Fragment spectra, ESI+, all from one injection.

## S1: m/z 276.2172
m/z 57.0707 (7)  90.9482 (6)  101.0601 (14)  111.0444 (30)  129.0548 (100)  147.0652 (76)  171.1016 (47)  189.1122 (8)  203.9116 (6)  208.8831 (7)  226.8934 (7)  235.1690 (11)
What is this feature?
Fragments with one fitting formula: 101.0601 C5H9O2+, 57.0707 C4H9+. RT 144 s.

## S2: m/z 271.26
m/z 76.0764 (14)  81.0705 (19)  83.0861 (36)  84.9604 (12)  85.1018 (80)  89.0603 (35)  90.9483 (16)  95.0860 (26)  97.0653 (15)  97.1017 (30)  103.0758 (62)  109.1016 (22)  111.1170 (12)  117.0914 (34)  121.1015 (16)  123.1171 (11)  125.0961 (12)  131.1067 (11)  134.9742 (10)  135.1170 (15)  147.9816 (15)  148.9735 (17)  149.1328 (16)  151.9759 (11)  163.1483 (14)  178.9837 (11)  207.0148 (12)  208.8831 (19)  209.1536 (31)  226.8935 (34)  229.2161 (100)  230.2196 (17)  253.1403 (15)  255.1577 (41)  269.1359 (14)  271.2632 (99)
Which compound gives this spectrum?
No confident match or formula. RT 143 s.

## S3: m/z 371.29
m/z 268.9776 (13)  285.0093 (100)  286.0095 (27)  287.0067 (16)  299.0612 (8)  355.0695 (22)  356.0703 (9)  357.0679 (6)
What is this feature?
Likely siloxane background ion. Estimated probability 0.95. RT 145 s.

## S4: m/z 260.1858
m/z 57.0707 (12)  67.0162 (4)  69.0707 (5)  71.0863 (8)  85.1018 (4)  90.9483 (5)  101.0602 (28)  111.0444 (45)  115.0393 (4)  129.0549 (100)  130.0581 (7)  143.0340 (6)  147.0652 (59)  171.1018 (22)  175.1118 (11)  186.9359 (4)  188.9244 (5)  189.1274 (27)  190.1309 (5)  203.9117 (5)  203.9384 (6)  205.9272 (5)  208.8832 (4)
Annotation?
Fragments with one fitting formula: 129.0549 C6H9O3+, 101.0602 C5H9O2+, 71.0863 C5H11+. RT 144 s.

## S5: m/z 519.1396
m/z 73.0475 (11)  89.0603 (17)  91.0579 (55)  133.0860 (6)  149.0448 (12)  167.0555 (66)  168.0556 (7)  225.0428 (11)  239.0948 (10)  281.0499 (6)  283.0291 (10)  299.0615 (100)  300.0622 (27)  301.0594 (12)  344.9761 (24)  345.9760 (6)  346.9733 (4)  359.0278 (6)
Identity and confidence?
Likely siloxane background ion. Estimated probability 0.95. RT 143 s.

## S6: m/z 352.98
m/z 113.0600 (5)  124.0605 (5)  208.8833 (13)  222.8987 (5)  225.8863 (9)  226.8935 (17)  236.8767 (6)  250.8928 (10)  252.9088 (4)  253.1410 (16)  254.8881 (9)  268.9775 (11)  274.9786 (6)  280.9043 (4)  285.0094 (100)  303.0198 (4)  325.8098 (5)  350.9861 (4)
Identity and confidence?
Likely inorganic or metal-containing ion. Estimated probability 0.80. RT 144 s.

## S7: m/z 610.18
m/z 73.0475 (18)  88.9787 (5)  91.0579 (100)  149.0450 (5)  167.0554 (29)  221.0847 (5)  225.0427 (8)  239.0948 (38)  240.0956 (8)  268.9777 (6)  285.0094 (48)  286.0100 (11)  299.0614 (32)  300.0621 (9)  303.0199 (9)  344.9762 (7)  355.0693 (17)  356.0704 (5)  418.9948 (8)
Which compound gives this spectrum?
Likely siloxane background ion. Estimated probability 0.95. RT 145 s.

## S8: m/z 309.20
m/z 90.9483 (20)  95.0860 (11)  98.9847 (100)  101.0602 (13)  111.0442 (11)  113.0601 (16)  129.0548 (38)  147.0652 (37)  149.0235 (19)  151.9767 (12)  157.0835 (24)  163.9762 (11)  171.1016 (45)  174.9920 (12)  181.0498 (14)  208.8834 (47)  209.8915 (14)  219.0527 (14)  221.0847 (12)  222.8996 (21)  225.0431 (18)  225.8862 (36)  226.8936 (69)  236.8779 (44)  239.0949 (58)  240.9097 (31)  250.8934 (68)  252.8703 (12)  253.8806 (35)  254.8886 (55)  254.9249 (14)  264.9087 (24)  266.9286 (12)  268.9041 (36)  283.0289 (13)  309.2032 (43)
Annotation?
Fragments with one fitting formula: 101.0602 C5H9O2+, 95.0860 C7H11+. RT 145 s.

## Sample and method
Organism or sample type: Theonella swinhoei
Acquired on: Q Exactive
Preparation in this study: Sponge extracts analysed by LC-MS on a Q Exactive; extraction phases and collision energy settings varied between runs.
Title: Theonella swinhoei (white chemotype)
Accession: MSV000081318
